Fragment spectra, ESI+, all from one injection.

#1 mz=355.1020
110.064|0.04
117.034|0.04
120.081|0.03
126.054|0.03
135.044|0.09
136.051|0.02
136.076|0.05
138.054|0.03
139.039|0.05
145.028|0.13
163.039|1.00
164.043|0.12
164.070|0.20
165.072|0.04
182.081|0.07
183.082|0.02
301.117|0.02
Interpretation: [M+H]+ of C16H18O9; best candidate, uncertain: Chlorogenic Acid, O=C(C=Cc1ccc(O)c(O)c1)OC1CC(O)(C(=O)O)CC(O)C1O. Likely class: Cinnamic acids and derivatives. It comes off at 0.5 min.
Ranked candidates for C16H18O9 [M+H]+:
- Chlorogenic Acid, O=C(C=Cc1ccc(O)c(O)c1)OC1CC(O)(C(=O)O)CC(O)C1O: 0.57
- 1-Caffeoylquinic acid, O=C(C=Cc1ccc(O)c(O)c1)OC1(C(=O)O)CC(O)C(O)C(O)C1: 0.18
- Cryptochlorogenic acid, O=C(C=Cc1ccc(O)c(O)c1)OC1C(O)CC(O)(C(=O)O)CC1O: 0.06
- other: 0.19
Assigned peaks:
- 163.039: C9H7O3+
- 145.028: C9H5O2+
- 139.039: C7H7O3+
- 135.044: C8H7O2+
- 117.034: C8H5O+

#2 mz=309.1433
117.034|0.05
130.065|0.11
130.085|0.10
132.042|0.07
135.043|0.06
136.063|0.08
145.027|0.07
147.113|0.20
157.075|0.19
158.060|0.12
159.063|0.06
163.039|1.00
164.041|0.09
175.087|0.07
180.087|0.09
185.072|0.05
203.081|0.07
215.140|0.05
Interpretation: Likely Caffeoyl lysine, NC(CCCCNC(=O)C=Cc1ccc(O)c(O)c1)C(=O)O or a close isomer (C15H20N2O5, [M+H]+). It comes off at 0.7 min.
Ranked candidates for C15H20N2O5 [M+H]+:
- Caffeoyl lysine, NC(CCCCNC(=O)C=Cc1ccc(O)c(O)c1)C(=O)O: 0.44
- NCCCCC(NC(=O)C=Cc1ccc(O)c(O)c1)C(=O)O (in silico): 0.08
- other: 0.48
Assigned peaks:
- 203.081: C11H11N2O2+
- 180.087: C6H14NO5+
- 175.087: C10H11N2O+
- 163.039: C9H7O3+
- 158.060: C10H8NO+
- 157.075: C10H9N2+
- 147.113: C6H15N2O2+
- 145.027: C9H5O2+
- 135.043: C8H7O2+
- 130.085: C6H12NO2+
- 130.065: C9H8N+
- 117.034: C8H5O+

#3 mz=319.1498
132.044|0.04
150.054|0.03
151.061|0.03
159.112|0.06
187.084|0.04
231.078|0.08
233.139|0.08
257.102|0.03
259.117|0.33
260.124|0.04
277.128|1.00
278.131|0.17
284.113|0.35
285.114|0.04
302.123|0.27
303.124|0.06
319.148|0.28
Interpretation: Tentative composition C14H19N6O3+. It comes off at 2.0 min.
Assigned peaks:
- 319.148: C14H19N6O3+ (precursor)
- 302.123: C14H16N5O3+ (NH3 lost)
- 284.113: C14H14N5O2+ (H2O + NH3 lost)
- 277.128: C13H17N4O3+ (CH2N2 lost)
- 259.117: C13H15N4O2+ (CH4N2O lost)
- 233.139: C12H17N4O+ (C2H2N2O2 lost)
- 231.078: C12H11N2O3+ (C2H8N4 lost)
- 159.112: C7H15N2O2+

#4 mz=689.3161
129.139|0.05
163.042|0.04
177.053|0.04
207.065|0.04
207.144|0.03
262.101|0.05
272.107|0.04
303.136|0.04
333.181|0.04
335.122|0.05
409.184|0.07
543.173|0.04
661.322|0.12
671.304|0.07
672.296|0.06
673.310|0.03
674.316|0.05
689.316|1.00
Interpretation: Tentative composition C37H45N4O9+. It comes off at 2.1 min.
Assigned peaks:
- 689.316: C37H45N4O9+ (precursor)
- 671.304: C37H43N4O8+ (H2O lost)
- 661.322: C36H45N4O8+ (CO lost)
- 543.173: C30H27N2O8+
- 333.181: C18H25N2O4+
- 262.101: C9H16N3O6+
- 207.144: C7H19N4O3+
- 129.139: C7H17N2+

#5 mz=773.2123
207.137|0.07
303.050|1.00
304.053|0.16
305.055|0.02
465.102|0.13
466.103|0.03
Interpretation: Tentatively CC1OC(OCC2OC(Oc3cc(O)c4c(=O)c(OC5OC(CO)C(O)C(O)C5O)c(-c5ccc(O)c(O)c5)oc4c3)C(O)C(O)C2O)C(O)C(O)C1O or a related isomer (C33H40O21, [M+H]+). Likely class: Flavonoids. It comes off at 2.2 min.
Assigned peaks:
- 465.102: C21H21O12+
- 303.050: C15H11O7+
- 207.137: C13H19O2+

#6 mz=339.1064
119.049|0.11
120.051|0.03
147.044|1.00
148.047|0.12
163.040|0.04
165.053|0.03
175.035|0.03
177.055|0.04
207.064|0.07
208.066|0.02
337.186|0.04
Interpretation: Tentatively 4-P-Coumaroylquinic acid, O=C(C=Cc1ccc(O)cc1)OC1C(O)CC(O)(C(=O)O)CC1O or a related isomer (C16H18O8, [M+H]+). It comes off at 2.4 min.
Ranked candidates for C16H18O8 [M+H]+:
- O=C(C=Cc1ccc(O)cc1)OC1CC(O)(C(=O)O)CC(O)C1O: 0.30
- 4-P-Coumaroylquinic acid, O=C(C=Cc1ccc(O)cc1)OC1C(O)CC(O)(C(=O)O)CC1O: 0.12
- other: 0.58
Assigned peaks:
- 207.064: C11H11O4+
- 177.055: C10H9O3+
- 147.044: C9H7O2+
- 119.049: C8H7O+

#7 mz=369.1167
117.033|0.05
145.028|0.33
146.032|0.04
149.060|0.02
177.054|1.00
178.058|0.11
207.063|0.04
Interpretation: [M+H]+ of C17H20O9; best candidate, uncertain: 3-O-Feruloylquinic acid, COc1cc(C=CC(=O)OC2CC(O)(C(=O)O)CC(O)C2O)ccc1O. Likely class: Organooxygen compounds. It comes off at 2.5 min.
Ranked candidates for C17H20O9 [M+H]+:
- 3-O-Feruloylquinic acid, COc1cc(C=CC(=O)OC2CC(O)(C(=O)O)CC(O)C2O)ccc1O: 0.67
- COc1ccc(C=CC(=O)OC2CC(O)(C(=O)O)CC(O)C2O)cc1O: 0.08
- 4-Feruloylquinic acid, COc1cc(C=CC(=O)OC2C(O)CC(O)(C(=O)O)CC2O)ccc1O: 0.04
- other: 0.21
Assigned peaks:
- 177.054: C10H9O3+
- 145.028: C9H5O2+
- 117.033: C8H5O+

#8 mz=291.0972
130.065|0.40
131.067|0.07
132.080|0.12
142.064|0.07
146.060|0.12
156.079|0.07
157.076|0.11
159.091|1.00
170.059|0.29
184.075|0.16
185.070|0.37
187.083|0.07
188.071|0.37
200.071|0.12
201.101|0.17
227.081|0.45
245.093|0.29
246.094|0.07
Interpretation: [M+H]+ of C14H14N2O5; best candidate, uncertain: Malonyltryptophan, O=C(O)CC(=O)NC(Cc1c[nH]c2ccccc12)C(=O)O. Likely class: Carboxylic acids and derivatives. It comes off at 2.6 min.
Ranked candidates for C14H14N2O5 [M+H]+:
- Malonyltryptophan, O=C(O)CC(=O)NC(Cc1c[nH]c2ccccc12)C(=O)O: 0.67
- other: 0.33
Assigned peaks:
- 245.093: C13H13N2O3+ (CH2O2 lost)
- 227.081: C13H11N2O2+ (CH2O2 + H2O lost)
- 201.101: C12H13N2O+ (C2H2O4 lost)
- 200.071: C12H10NO2+ (C2H5NO3 lost)
- 188.071: C11H10NO2+
- 185.070: C11H9N2O+
- 184.075: C12H10NO+
- 170.059: C11H8NO+
- 159.091: C10H11N2+
- 157.076: C10H9N2+
- 146.060: C9H8NO+
- 132.080: C9H10N+
- 130.065: C9H8N+

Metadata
Species: Solanum lycopersicum
MS platform: maXis
Sample metadata: material: petiole; method: maXis QTOF, C18, positive mode
Data set: 3D Nightshade MaXis
Keywords: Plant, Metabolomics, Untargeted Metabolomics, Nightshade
